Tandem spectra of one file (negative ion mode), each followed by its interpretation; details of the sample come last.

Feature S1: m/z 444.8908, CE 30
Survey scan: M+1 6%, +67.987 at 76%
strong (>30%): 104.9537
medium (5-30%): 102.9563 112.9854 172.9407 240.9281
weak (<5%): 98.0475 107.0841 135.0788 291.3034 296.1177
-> Likely inorganic or metal-containing ion. RT = 14.3 min

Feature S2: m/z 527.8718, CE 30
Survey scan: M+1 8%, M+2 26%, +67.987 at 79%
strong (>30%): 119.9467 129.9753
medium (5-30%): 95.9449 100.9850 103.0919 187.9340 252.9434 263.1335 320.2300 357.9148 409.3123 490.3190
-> Likely inorganic or metal-containing ion. RT = 16.0 min

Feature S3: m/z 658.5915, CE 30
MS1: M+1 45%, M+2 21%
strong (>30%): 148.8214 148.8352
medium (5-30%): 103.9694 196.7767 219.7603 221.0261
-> Likely inorganic or metal-containing ion. RT = 13.4 min

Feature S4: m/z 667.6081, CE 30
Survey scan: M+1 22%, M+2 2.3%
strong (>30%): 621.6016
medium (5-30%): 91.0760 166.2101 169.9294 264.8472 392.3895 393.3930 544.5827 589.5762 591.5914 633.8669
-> Composition C41H80NO5-; not identified further. What was isolated is the M+1 isotope of that ion. RT = 13.2 min

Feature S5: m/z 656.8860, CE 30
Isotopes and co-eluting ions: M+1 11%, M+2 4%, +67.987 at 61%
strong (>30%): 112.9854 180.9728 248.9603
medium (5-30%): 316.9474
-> Likely inorganic or metal-containing ion. RT = 16.5 min

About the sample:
Organism or sample type: Helicoverpa armigera
MS platform: Thermo Fusion Tribrid Orbitrap
Sample: method: negative mode; material: whole larvae; treatment: artificial diet (control); medium: artificial diet; time: early response (0.5-6 h); chromatography: Reversed phase; ACQUITY UPLC HSS T3 (100 x 2.1mm,1.8um)
Data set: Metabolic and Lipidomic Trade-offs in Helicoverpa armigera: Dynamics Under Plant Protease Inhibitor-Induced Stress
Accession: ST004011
